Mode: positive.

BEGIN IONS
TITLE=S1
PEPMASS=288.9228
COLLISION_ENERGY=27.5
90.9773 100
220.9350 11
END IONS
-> Likely inorganic or metal-containing ion. Estimated probability 0.80. Retention 1.4 min.

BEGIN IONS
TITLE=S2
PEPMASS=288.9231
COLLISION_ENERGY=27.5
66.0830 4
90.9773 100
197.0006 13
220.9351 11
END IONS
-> Likely inorganic or metal-containing ion. Estimated probability 0.80. Retention 1.5 min.

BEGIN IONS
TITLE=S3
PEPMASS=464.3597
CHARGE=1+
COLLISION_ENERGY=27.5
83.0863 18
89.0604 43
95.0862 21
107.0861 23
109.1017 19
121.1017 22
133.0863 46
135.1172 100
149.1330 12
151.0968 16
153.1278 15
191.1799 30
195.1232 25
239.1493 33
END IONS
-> Best ion formula, uncertain: C24H50NO7+. The call may need more than this one scan. Estimated probability 0.81. Retention 1.5 min.
Structure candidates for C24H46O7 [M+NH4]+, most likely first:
- Tetraethylene glycol di(2-ethylhexanoate), CCCCC(CC)C(=O)OCCOCCOCCOCCOC(=O)C(CC)CCCC, p=0.48
- 2-[2-[2-(2-octanoyloxyethoxy)ethoxy]ethoxy]ethyl octanoate, CCCCCCCC(=O)OCCOCCOCCOCCOC(=O)CCCCCCC, p=0.03
- other, p=0.49

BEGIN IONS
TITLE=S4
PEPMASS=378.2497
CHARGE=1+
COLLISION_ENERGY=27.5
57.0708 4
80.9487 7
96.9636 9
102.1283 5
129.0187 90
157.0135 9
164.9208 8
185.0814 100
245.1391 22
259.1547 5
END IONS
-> Likely Tributyl citrate, CCCCOC(=O)CC(O)(CC(=O)OCCCC)C(=O)OCCCC (C18H32O7, [M+NH4]+). Estimated probability 0.72. Retention 1.5 min.
Structure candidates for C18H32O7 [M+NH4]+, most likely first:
- Tributyl citrate, CCCCOC(=O)CC(O)(CC(=O)OCCCC)C(=O)OCCCC, p=0.72
- tris(2-methylpropyl) 2-hydroxypropane-1,2,3-tricarboxylate, CC(C)COC(=O)CC(O)(CC(=O)OCC(C)C)C(=O)OCC(C)C, p=0.05
- dibutyl 2-(1-butylperoxyethenyl)-2-hydroxybutanedioate, C=C(OOCCCC)C(O)(CC(=O)OCCCC)C(=O)OCCCC, p=0.03
- other, p=0.20

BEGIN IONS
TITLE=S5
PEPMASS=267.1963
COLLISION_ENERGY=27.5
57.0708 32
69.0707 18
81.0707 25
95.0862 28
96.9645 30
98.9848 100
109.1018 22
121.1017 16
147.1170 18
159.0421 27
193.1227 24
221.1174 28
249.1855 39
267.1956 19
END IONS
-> Mass differences fit H2O to 249.1855. Ion formula C16H27O3+; adduct and structure open. Estimated probability 0.98. Retention 1.3 min.

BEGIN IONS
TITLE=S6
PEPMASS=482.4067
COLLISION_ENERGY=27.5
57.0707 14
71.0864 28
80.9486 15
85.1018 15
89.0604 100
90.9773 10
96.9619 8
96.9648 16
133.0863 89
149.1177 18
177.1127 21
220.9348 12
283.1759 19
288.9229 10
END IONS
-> Likely formula C25H52O7 ([M+NH4]+, ion C25H56NO7+). Estimated probability 0.88. Retention 1.4 min.
Structure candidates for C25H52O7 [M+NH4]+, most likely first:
- CCCCCCCCCCCCCOCCOCCOCCOCCOCCOCCO, p=0.23
- CCCCCCCCCCCC(C)OCCOCCOCCOCCOCCOCCO (in silico), p=0.06
- other, p=0.71

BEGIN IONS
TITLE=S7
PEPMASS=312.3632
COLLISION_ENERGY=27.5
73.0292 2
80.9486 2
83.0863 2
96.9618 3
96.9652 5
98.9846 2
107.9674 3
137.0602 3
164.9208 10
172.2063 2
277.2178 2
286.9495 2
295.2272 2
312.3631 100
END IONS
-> By mass alone: 83.0863 C6H11+, 73.0292 C3H5O2+. The spectrum may be mixed. Retention 1.5 min.

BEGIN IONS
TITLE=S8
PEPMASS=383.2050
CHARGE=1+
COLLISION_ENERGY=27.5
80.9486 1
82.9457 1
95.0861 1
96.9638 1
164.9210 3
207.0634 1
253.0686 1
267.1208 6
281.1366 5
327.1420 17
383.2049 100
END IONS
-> Peaks explained: 281.1366 C13H22NaO5+, 267.1208 C12H20NaO5+. Ion formula C18H32NaO7+; adduct and structure open. Retention 1.4 min.

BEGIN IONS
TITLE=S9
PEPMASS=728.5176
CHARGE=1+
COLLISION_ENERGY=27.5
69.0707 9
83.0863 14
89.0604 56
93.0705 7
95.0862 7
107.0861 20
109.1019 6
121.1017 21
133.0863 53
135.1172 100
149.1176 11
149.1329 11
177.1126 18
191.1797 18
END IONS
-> Best ion formula, uncertain: C36H74NO13+. The call may need more than this one scan. Estimated probability 0.81. Retention 1.6 min.
Structure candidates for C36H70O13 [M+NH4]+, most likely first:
- CCCCCCCCCC(=O)OCCOCCOCCOCCOCCOCCOCCOCCOCCOCCOC(=O)CCCCC, p=0.12
- CCCCC(CC)C(=O)OCCOCCOCCOCCOCCOCCOCCOCCOCCOCCOC(=O)C(CC)CCCC, p=0.08
- CCCCCCCC(=O)OCCOCCOCCOCCOCCOCCOCCOCCOCCOCCOC(=O)C(CC)CCCC, p=0.04
- other, p=0.76

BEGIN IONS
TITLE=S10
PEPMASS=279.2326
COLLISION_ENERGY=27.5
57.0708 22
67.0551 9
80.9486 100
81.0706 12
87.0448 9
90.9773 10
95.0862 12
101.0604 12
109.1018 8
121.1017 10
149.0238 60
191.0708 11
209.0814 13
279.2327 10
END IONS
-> Best ion formula, uncertain: C18H31O2+. This scan alone may not settle the call. Much of the strong signal is not assigned to this ion. The spectrum may be mixed. Retention 1.6 min.

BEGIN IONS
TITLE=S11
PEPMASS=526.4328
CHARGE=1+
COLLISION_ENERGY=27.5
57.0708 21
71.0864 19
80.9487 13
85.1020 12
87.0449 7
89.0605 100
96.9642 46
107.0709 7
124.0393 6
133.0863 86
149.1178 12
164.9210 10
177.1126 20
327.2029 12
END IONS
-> Likely formula C27H56O8 ([M+NH4]+, ion C27H60NO8+). Estimated probability 0.83. Retention 1.6 min.
Structure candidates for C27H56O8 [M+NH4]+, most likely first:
- CCCCCCCCCCCCCOCCOCCOCCOCCOCCOCCOCCO, p=0.13
- CC(C)CCCCCCCCCCOCCOCCOCCOCCOCCOCCOCCO, p=0.07
- CCCCCCCCCCCC(C)OCCOCCOCCOCCOCCOCCOCCO (in silico), p=0.04
- other, p=0.76

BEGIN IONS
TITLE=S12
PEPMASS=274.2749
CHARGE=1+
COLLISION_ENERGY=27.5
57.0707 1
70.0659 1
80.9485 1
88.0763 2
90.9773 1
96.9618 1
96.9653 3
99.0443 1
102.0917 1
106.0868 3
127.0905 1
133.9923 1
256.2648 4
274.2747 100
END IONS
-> Mass differences fit H2O to 256.2648. Tentatively Lauryldiethanolamine, CCCCCCCCCCCCN(CCO)CCO or a related isomer (C16H35NO2, [M+H]+). Estimated probability 0.56. Retention 1.3 min.
Structure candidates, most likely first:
- Lauryldiethanolamine, CCCCCCCCCCCCN(CCO)CCO as [M+H]+, p=0.34
- Palmitic acid, CCCCCCCCCCCCCCCC(=O)O as [M+NH4]+, p=0.28
- other, p=0.38

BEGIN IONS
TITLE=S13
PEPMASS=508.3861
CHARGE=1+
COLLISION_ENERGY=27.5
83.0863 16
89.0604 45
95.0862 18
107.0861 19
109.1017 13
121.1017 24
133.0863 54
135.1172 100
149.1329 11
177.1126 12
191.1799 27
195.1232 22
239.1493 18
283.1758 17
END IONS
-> Likely formula C26H50O8 ([M+NH4]+, ion C26H54NO8+). Estimated probability 0.78. Retention 1.5 min.

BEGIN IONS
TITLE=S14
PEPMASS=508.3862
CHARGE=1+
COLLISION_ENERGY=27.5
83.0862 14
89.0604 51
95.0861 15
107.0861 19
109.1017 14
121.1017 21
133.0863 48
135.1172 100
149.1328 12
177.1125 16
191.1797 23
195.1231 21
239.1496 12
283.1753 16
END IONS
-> Peaks explained: 195.1231 C8H19O5+, 191.1797 C14H23+, 177.1125 C8H17O4+, 133.0863 C6H13O3+, 107.0861 C8H11+, 89.0604 C4H9O2+. Likely formula C26H50O8 ([M+NH4]+, ion C26H54NO8+). Estimated probability 0.78. Retention 1.3 min.

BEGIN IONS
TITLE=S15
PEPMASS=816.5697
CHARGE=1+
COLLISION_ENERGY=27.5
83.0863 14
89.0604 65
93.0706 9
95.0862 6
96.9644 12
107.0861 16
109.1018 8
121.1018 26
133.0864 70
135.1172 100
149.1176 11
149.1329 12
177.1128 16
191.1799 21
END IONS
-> Best ion formula, uncertain: C40H82NO15+. The call may need more than this one scan. Estimated probability 0.83. Retention 1.5 min.
Structure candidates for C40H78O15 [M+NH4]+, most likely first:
- CCCCCCCC(=O)OCCOCCOCCOCCOCCOCCOCCOCCOCCOCCOCCOCCOC(=O)CCCCCCC, p=0.31
- CCCCCCCCCC(=O)OCCOCCOCCOCCOCCOCCOCCOCCOCCOCCOCCOCCOC(=O)CCCCC, p=0.08
- CCCCC(CC)C(=O)OCCOCCOCCOCCOCCOCCOCCOCCOCCOCCOCCOCCOC(=O)C(CC)CCCC, p=0.08
- CCCCCCCC(=O)OCCOCCOCCOCCOCCOCCOCCOCCOCCOCCOCCOCCOC(=O)C(CC)CCCC, p=0.06
- other, p=0.47

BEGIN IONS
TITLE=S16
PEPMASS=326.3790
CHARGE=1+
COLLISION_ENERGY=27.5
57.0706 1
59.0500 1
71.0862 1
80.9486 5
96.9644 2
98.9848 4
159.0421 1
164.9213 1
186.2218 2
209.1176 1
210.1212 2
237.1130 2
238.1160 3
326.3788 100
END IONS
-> Best ion formula, uncertain: C22H48N+. The call may need more than this one scan. Retention 1.3 min.

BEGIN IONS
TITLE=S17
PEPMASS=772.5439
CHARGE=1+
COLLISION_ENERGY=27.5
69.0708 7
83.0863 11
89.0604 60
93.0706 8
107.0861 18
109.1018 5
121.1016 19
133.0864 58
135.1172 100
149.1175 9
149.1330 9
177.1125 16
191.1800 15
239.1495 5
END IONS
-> Best ion formula, uncertain: C38H78NO14+. The call may need more than this one scan. Estimated probability 0.80. Retention 1.6 min.

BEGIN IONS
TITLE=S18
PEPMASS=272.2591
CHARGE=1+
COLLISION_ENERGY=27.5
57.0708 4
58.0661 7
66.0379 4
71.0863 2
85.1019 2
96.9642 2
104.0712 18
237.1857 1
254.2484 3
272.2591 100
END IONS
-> Mass differences fit H2O to 254.2484. Tentatively 2-(Dodecyldimethylammonio)acetate, CCCCCCCCCCCC[N+](C)(C)CC(=O)[O-] or a related isomer (C16H33NO2, [M+H]+). Likely class: Carboxylic acids and derivatives. Estimated probability 0.68. Retention 1.5 min.
Structure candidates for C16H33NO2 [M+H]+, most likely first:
- 2-(Dodecyldimethylammonio)acetate, CCCCCCCCCCCC[N+](C)(C)CC(=O)[O-], p=0.68
- other, p=0.32

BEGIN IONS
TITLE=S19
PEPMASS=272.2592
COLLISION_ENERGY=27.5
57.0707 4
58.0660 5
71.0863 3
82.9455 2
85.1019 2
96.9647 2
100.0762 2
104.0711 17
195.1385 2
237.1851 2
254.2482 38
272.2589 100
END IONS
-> Tentatively 2-(Dodecyldimethylammonio)acetate, CCCCCCCCCCCC[N+](C)(C)CC(=O)[O-] or a related isomer (C16H33NO2, [M+H]+). Estimated probability 0.69. Retention 1.3 min.
Structure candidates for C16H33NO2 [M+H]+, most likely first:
- 2-(Dodecyldimethylammonio)acetate, CCCCCCCCCCCC[N+](C)(C)CC(=O)[O-], p=0.69
- other, p=0.31

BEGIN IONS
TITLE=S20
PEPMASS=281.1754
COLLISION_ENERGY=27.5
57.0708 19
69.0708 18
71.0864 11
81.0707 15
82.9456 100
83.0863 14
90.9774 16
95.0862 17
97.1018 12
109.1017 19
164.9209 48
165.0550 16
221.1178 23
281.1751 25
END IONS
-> Likely formula C16H24O4 ([M+H]+, ion C16H25O4+). Estimated probability 0.81. Retention 1.5 min.

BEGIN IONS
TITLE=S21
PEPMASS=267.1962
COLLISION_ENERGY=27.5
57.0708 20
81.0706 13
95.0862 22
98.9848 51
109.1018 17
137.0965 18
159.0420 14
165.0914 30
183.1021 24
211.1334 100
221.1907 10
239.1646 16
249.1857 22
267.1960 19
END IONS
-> Mass differences fit H2O to 249.1857, C2H4 to 239.1646, CH2O2 to 221.1907, C4H8 to 211.1334. Fragment formulas: 211.1334 C12H19O3+, 183.1021 C10H15O3+, 165.0914 C10H13O2+. Best ion formula, uncertain: C16H27O3+. Estimated probability 0.56. Retention 1.5 min.

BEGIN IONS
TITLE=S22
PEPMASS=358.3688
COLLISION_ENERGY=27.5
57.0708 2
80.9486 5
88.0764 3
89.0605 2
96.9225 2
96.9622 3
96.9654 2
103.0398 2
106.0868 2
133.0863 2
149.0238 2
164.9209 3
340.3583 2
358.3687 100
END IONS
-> Mass differences fit H2O to 340.3583. Ion formula C22H48NO2+; adduct and structure open. This scan alone may not settle the call. The spectrum may be mixed. Retention 1.4 min.

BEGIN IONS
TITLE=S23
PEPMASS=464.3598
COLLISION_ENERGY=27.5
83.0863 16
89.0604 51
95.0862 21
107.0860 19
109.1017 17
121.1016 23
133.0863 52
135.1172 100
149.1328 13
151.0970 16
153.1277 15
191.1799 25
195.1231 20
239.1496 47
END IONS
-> Best ion formula, uncertain: C24H50NO7+. The call may need more than this one scan. Estimated probability 0.81. Retention 1.4 min.
Structure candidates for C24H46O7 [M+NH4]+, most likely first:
- Tetraethylene glycol di(2-ethylhexanoate), CCCCC(CC)C(=O)OCCOCCOCCOCCOC(=O)C(CC)CCCC, p=0.48
- 2-[2-[2-(2-octanoyloxyethoxy)ethoxy]ethoxy]ethyl octanoate, CCCCCCCC(=O)OCCOCCOCCOCCOC(=O)CCCCCCC, p=0.03
- other, p=0.49

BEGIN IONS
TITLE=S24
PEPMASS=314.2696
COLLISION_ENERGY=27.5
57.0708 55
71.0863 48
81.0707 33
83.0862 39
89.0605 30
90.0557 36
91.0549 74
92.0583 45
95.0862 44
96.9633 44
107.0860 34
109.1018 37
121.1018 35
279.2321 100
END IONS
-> Fragment formulas: 91.0549 C7H7+, 57.0708 C4H9+. Ion formula C18H36NO3+; adduct and structure open. Estimated probability 0.99. Retention 1.5 min.

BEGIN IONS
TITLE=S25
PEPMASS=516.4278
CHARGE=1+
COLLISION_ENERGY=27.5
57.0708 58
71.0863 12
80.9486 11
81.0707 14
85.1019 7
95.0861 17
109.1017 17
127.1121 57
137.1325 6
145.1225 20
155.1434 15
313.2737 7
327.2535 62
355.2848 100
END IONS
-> Ion formula C29H58NO6+; adduct and structure open. Estimated probability 1.00. Retention 1.3 min.

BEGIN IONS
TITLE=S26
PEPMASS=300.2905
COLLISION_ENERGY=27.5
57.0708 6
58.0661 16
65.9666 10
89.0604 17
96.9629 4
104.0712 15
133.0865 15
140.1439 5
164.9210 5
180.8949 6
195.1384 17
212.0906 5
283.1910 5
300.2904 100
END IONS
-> Ion formula C18H38NO2+; adduct and structure open. The spectrum may be mixed. Retention 1.3 min.

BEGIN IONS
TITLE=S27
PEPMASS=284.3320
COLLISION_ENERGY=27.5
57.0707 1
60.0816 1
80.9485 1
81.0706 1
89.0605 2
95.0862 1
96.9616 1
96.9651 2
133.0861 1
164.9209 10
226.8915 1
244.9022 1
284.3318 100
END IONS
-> Best ion formula, uncertain: C19H42N+. The call may need more than this one scan. Retention 1.5 min.

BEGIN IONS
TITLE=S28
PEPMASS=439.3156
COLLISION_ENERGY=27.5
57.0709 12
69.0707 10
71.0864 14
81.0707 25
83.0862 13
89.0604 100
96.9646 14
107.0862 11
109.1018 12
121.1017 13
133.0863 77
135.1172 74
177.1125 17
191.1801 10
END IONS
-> By mass alone: 133.0863 C6H13O3+, 89.0604 C4H9O2+, 83.0862 C6H11+, 81.0707 C6H9+, 71.0864 C5H11+. Commonly read as 133.0863 (polyethylene glycol unit), 89.0604 (polyethylene glycol unit), though other structures fit. Retention 1.4 min.

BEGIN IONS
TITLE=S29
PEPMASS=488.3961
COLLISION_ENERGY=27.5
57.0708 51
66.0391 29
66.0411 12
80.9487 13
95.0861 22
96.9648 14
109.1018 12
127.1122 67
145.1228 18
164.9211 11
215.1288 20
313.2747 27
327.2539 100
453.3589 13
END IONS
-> Assigned ions: 327.2539 C19H35O4+, 127.1122 C8H15O+, 57.0708 C4H9+. Best ion formula, uncertain: C27H54NO6+. Retention 1.5 min.

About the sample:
Sample origin: Homo sapiens
MS platform: Thermo Q Exactive Orbitrap
Material: adipose tissue
Extract: hexane phase (neutral lipids)
Clinical group: healthy
Run details: chromatography: Reversed phase; Thermo Accucore C18 (150 x 2.1mm,2.6um); extraction phase: HEX; sample source: Abdominal WAT
Title: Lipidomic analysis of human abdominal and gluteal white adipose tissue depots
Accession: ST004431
